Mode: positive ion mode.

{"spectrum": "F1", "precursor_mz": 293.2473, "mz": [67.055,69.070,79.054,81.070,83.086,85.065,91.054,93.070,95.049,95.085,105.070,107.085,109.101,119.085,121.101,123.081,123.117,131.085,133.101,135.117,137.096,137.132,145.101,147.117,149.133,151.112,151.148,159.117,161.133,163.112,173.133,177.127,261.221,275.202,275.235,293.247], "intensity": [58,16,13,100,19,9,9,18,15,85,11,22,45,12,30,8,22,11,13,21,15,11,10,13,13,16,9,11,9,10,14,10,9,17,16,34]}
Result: A weak lead: FA 18:3 methyl ester, C19H32O2, [M+H]+. RT = 5.4 min.
Assigned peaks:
  293.247 precursor
  261.221 C18H29O+ (CH4O lost)
  177.127 C12H17O+
  163.112 C11H15O+
  161.133 C12H17+
  159.117 C12H15+
  151.148 C11H19+
  151.112 C10H15O+
  149.133 C11H17+
  147.117 C11H15+
  145.101 C11H13+
  137.132 C10H17+
  137.096 C9H13O+
  135.117 C10H15+
  133.101 C10H13+
  131.085 C10H11+
  123.117 C9H15+
  123.081 C8H11O+
  119.085 C9H11+
  109.101 C8H13+
  107.085 C8H11+
  105.070 C8H9+
  95.085 C7H11+
  95.049 C6H7O+
  93.070 C7H9+
  91.054 C7H7+
  85.065 C5H9O+
  83.086 C6H11+
  81.070 C6H9+
  79.054 C6H7+
  69.070 C5H9+
  67.055 C5H7+

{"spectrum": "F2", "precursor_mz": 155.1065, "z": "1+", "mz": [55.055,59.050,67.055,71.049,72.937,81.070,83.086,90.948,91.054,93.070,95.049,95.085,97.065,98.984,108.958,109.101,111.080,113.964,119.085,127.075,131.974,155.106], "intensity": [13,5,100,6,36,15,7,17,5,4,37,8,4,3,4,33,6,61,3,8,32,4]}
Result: Ion C9H15O2+, likely [M+H]+ of C9H14O2; structure open. RT = 5.6 min.
Assigned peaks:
  155.106 precursor
  127.075 C7H11O2+ (C2H4 lost)
  111.080 C7H11O+ (C2H4O lost)
  109.101 C8H13+ (CH2O2 lost)
  95.085 C7H11+ (C2H4O2 lost)
  95.049 C6H7O+ (C3H8O lost)
  91.054 C7H7+ (C2H8O2 lost)
  83.086 C6H11+ (C3H4O2 lost)
  81.070 C6H9+ (C3H6O2 lost)
  71.049 C4H7O+ (C5H8O lost)
  67.055 C5H7+ (C4H8O2 lost)
  59.050 C3H7O+ (C6H8O lost)
  55.055 C4H7+

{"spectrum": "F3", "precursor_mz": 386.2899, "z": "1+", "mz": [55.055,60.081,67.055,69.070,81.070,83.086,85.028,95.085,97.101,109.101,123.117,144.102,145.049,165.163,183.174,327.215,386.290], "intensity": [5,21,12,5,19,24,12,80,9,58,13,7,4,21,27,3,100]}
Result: Ion C21H40NO5+, likely [M+H]+ of C21H39NO5; structure open. RT = 5.2 min.
Assigned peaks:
  386.290 precursor
  183.174 C12H23O+
  165.163 C12H21+
  145.049 C6H9O4+
  144.102 C7H14NO2+
  123.117 C9H15+
  109.101 C8H13+
  97.101 C7H13+
  95.085 C7H11+
  85.028 C4H5O2+
  83.086 C6H11+
  81.070 C6H9+
  69.070 C5H9+
  67.055 C5H7+
  60.081 C3H10N+
  55.055 C4H7+

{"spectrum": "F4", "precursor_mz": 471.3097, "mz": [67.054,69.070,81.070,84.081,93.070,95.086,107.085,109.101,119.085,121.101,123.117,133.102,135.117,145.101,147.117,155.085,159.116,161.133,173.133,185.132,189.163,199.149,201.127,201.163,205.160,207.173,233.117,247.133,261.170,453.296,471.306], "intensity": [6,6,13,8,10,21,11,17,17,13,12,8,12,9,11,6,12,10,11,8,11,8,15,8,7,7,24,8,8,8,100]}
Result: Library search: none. Formula: undetermined. Fragments with one fitting formula: 159.116 C12H15+, 155.085 C12H11+, 147.117 C11H15+, 145.101 C11H13+, 135.117 C10H15+, 123.117 C9H15+, 119.085 C9H11+, 109.101 C8H13+, 107.085 C8H11+, 95.086 C7H11+, 93.070 C7H9+, 84.081 C5H10N+, 81.070 C6H9+, 69.070 C5H9+, 67.054 C5H7+. RT = 5.3 min

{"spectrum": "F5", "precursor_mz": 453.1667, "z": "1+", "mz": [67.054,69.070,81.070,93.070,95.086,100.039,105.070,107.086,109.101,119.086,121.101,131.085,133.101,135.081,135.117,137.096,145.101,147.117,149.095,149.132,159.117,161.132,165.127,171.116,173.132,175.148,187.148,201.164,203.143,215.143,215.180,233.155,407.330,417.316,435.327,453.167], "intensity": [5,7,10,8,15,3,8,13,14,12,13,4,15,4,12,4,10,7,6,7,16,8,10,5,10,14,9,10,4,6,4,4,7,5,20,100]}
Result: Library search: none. Formula: undetermined. Fragments with one fitting formula: 173.132 C13H17+, 171.116 C13H15+, 165.127 C11H17O+, 161.132 C12H17+, 159.117 C12H15+, 149.132 C11H17+, 147.117 C11H15+, 145.101 C11H13+, 137.096 C9H13O+, 135.117 C10H15+, 135.081 C9H11O+, 133.101 C10H13+, 131.085 C10H11+, 119.086 C9H11+, 109.101 C8H13+, 107.086 C8H11+, 105.070 C8H9+, 100.039 C4H6NO2+, 95.086 C7H11+, 93.070 C7H9+, 81.070 C6H9+, 69.070 C5H9+, 67.054 C5H7+. RT = 5.6 min

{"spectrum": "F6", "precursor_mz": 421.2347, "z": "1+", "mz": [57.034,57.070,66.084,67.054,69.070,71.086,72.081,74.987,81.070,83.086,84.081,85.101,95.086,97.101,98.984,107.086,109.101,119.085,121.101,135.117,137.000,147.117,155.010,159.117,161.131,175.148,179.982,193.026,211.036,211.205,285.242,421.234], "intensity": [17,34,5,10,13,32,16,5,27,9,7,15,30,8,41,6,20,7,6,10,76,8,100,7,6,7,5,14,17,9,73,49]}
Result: Likely the lipid LPG 14:0 (C20H41O9P, [M+H-2H2O]+). RT = 5.7 min.
Assigned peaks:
  421.234 precursor
  285.242 C17H33O3+
  211.036 C6H12O6P+
  193.026 C6H10O5P+
  175.148 C13H19+
  159.117 C12H15+
  155.010 C3H8O5P+
  147.117 C11H15+
  137.000 C3H6O4P+
  135.117 C10H15+
  119.085 C9H11+
  109.101 C8H13+
  107.086 C8H11+
  98.984 H4O4P+
  97.101 C7H13+
  95.086 C7H11+
  85.101 C6H13+
  83.086 C6H11+
  81.070 C6H9+
  71.086 C5H11+
  69.070 C5H9+
  67.054 C5H7+
  57.070 C4H9+
  57.034 C3H5O+

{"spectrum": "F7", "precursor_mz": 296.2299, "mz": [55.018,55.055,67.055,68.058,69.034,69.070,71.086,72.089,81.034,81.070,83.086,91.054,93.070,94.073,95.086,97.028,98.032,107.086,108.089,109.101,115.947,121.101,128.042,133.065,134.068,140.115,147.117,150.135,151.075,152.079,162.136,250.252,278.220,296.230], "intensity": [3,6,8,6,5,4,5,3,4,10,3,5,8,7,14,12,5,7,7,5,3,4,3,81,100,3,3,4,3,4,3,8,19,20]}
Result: Tentative composition C18H31O3+. The selected precursor is its M+1 isotope peak. RT = 5.6 min

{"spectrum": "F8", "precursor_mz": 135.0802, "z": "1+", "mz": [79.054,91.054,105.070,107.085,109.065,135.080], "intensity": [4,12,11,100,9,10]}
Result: Ion C9H11O+, likely [M+H]+ of C9H10O; structure open. Likely class: Benzene and substituted derivatives. RT = 5.6 min.
Structure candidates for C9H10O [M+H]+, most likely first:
  3,4-Dimethylbenzaldehyde, Cc1ccc(C=O)cc1C 15%
  2,4-Dimethylbenzaldehyde, Cc1ccc(C=O)c(C)c1 7%
  3,5-Dimethylbenzaldehyde, Cc1cc(C)cc(C=O)c1 4%
  not listed 74%
Assigned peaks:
  135.080 precursor
  109.065 C7H9O+ (C2H2 lost)
  107.085 C8H11+ (CO lost)
  105.070 C8H9+ (CH2O lost)
  91.054 C7H7+ (C2H4O lost)
  79.054 C6H7+ (C3H4O lost)

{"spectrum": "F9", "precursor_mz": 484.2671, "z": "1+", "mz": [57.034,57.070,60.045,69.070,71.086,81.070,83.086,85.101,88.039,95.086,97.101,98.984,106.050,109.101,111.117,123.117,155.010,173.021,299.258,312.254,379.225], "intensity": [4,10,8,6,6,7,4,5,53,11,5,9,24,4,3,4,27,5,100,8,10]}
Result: A weak lead: LPS 15:0, C21H42NO9P, [M+H]+. RT = 5.7 min.
Assigned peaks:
  379.225 C18H36O6P+
  312.254 C18H34NO3+
  299.258 C18H35O3+
  173.021 C3H10O6P+
  155.010 C3H8O5P+
  106.050 C3H8NO3+
  98.984 H4O4P+
  97.101 C7H13+
  95.086 C7H11+
  88.039 C3H6NO2+
  85.101 C6H13+
  83.086 C6H11+
  81.070 C6H9+
  71.086 C5H11+
  69.070 C5H9+
  60.045 C2H6NO+
  57.070 C4H9+

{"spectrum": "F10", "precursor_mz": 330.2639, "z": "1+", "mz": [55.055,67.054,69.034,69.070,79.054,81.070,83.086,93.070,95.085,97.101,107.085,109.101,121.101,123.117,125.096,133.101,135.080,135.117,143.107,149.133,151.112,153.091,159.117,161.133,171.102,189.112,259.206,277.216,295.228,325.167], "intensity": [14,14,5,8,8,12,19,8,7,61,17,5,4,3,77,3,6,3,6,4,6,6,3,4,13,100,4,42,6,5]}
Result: Ion C18H36NO4+, likely [M+NH4]+ of C18H32O4; structure open. Likely class: Fatty Acyls. RT = 5.4 min.
Structure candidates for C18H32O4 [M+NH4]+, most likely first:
  9-[(Z)-non-2-enoxy]-9-oxononanoic acid, CCCCCCC=CCOC(=O)CCCCCCCC(=O)O 49%
  not listed 51%
Assigned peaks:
  295.228 C18H31O3+ (H2O + NH3 lost)
  277.216 C18H29O2+ (2 H2O + NH3 lost)
  259.206 C18H27O+ (H9NO3 lost)
  189.112 C9H17O4+
  171.102 C9H15O3+
  153.091 C9H13O2+
  151.112 C10H15O+
  143.107 C8H15O2+
  135.080 C9H11O+
  125.096 C8H13O+
  109.101 C8H13+
  107.085 C8H11+
  97.101 C7H13+
  95.085 C7H11+
  93.070 C7H9+
  83.086 C6H11+
  81.070 C6H9+
  79.054 C6H7+
  69.070 C5H9+
  69.034 C4H5O+
  67.054 C5H7+
  55.055 C4H7+

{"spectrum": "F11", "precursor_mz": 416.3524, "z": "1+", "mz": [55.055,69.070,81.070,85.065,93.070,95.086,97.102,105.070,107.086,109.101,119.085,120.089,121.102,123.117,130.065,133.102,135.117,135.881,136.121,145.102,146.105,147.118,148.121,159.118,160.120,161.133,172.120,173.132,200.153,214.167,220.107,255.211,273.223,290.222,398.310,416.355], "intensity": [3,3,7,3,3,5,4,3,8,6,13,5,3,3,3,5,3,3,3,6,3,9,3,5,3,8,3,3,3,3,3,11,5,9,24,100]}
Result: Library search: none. Formula: undetermined. Fragments with one fitting formula: 173.132 C13H17+, 172.120 C6H14N5O+, 161.133 C12H17+, 130.065 C9H8N+, 119.085 C9H11+, 109.101 C8H13+, 107.086 C8H11+, 105.070 C8H9+, 97.102 C7H13+, 95.086 C7H11+, 93.070 C7H9+, 85.065 C5H9O+, 81.070 C6H9+, 69.070 C5H9+. RT = 5.5 min

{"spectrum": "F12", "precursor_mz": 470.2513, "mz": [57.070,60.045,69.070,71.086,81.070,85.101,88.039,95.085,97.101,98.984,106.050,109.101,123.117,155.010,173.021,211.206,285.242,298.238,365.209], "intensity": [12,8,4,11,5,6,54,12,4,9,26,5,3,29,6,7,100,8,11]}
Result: A weak lead: LPS 14:0, C20H40NO9P, [M+H]+. RT = 5.5 min.
Assigned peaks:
  365.209 C17H34O6P+
  298.238 C17H32NO3+
  285.242 C17H33O3+
  211.206 C14H27O+
  173.021 C3H10O6P+
  155.010 C3H8O5P+
  109.101 C8H13+
  106.050 C3H8NO3+
  98.984 H4O4P+
  95.085 C7H11+
  88.039 C3H6NO2+
  85.101 C6H13+
  81.070 C6H9+
  71.086 C5H11+
  60.045 C2H6NO+
  57.070 C4H9+

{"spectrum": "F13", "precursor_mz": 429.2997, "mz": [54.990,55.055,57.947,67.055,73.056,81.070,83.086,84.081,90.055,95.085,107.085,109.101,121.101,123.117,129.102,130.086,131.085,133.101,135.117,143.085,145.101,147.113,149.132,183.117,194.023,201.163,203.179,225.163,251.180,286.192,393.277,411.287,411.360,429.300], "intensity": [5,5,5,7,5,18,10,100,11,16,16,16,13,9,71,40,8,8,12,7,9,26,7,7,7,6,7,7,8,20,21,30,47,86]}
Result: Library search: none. Formula: undetermined. Fragments with one fitting formula: 149.132 C11H17+, 145.101 C11H13+, 143.085 C11H11+, 135.117 C10H15+, 133.101 C10H13+, 131.085 C10H11+, 130.086 C6H12NO2+, 129.102 C6H13N2O+, 123.117 C9H15+, 109.101 C8H13+, 107.085 C8H11+, 95.085 C7H11+, 90.055 C3H8NO2+, 84.081 C5H10N+, 83.086 C6H11+, 81.070 C6H9+, 67.055 C5H7+. RT = 5.3 min

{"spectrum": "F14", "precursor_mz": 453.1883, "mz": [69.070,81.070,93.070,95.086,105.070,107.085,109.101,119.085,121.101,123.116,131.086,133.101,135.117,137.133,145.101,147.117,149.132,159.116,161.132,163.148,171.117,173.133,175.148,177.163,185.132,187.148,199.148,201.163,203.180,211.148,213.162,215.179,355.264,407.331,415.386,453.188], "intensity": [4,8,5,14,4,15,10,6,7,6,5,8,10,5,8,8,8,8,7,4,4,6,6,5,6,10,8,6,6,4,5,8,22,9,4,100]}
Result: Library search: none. Formula: undetermined. Fragments with one fitting formula: 173.133 C13H17+, 171.117 C13H15+, 161.132 C12H17+, 159.116 C12H15+, 149.132 C11H17+, 147.117 C11H15+, 145.101 C11H13+, 137.133 C10H17+, 135.117 C10H15+, 133.101 C10H13+, 131.086 C10H11+, 123.116 C9H15+, 119.085 C9H11+, 109.101 C8H13+, 107.085 C8H11+, 105.070 C8H9+, 95.086 C7H11+, 93.070 C7H9+, 81.070 C6H9+, 69.070 C5H9+. RT = 5.3 min

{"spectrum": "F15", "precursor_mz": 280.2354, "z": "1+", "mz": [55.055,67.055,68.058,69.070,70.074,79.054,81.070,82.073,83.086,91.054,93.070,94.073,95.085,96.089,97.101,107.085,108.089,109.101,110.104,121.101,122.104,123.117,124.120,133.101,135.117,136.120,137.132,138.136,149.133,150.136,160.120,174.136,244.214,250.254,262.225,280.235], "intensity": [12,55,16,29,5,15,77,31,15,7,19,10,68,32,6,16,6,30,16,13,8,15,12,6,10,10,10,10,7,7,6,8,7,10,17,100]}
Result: Ion formula C18H31O2+; adduct and structure open. Likely class: Fatty Acyls. The selected precursor is its M+1 isotope peak. RT = 5.6 min

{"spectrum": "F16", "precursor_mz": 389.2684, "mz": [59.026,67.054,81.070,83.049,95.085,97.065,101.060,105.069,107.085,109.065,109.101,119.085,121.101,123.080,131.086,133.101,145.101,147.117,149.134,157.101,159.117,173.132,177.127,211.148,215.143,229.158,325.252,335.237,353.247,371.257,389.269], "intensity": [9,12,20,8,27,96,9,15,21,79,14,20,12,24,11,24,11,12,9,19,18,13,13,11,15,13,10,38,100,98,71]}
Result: Tentatively 12beta-Hydroxy-3-oxochol-4-en-24-oic Acid, CC(CCC(=O)O)C1CCC2C3CCC4=CC(=O)CCC4(C)C3CC(O)C12C or a related isomer (C24H36O4, [M+H]+). Likely class: Steroids and steroid derivatives. RT = 5.3 min.
Structure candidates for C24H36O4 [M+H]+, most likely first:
  12beta-Hydroxy-3-oxochol-4-en-24-oic Acid, CC(CCC(=O)O)C1CCC2C3CCC4=CC(=O)CCC4(C)C3CC(O)C12C 34%
  7alpha-hydroxy-3-oxochol-4-en-24-oate, CC(CCC(=O)O)C1CCC2C3C(O)CC4=CC(=O)CCC4(C)C3CCC12C 9%
  CC(CCC(=O)O)C1CCC2C3CCC4=CC(=O)CCC4(C)C3(O)CCC12C 6%
  6beta-Hydroxy-3-oxochol-4-en-24-oic Acid, CC(CCC(=O)O)C1CCC2C3CC(O)C4=CC(=O)CCC4(C)C3CCC12C 6%
  not listed 45%
Assigned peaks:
  389.269 precursor
  353.247 C24H33O2+ (2 H2O lost)
  335.237 C24H31O+ (3 H2O lost)
  325.252 C23H33O+ (CH2O2 + H2O lost)
  229.158 C16H21O+
  215.143 C15H19O+
  211.148 C16H19+
  177.127 C12H17O+
  173.132 C13H17+
  159.117 C12H15+
  157.101 C12H13+
  147.117 C11H15+
  145.101 C11H13+
  133.101 C10H13+
  131.086 C10H11+
  123.080 C8H11O+
  119.085 C9H11+
  109.101 C8H13+
  109.065 C7H9O+
  107.085 C8H11+
  105.069 C8H9+
  101.060 C5H9O2+
  97.065 C6H9O+
  95.085 C7H11+
  83.049 C5H7O+
  81.070 C6H9+
  67.054 C5H7+

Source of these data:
Source given for the study: environmental samples
Instrument: Q Exactive
Study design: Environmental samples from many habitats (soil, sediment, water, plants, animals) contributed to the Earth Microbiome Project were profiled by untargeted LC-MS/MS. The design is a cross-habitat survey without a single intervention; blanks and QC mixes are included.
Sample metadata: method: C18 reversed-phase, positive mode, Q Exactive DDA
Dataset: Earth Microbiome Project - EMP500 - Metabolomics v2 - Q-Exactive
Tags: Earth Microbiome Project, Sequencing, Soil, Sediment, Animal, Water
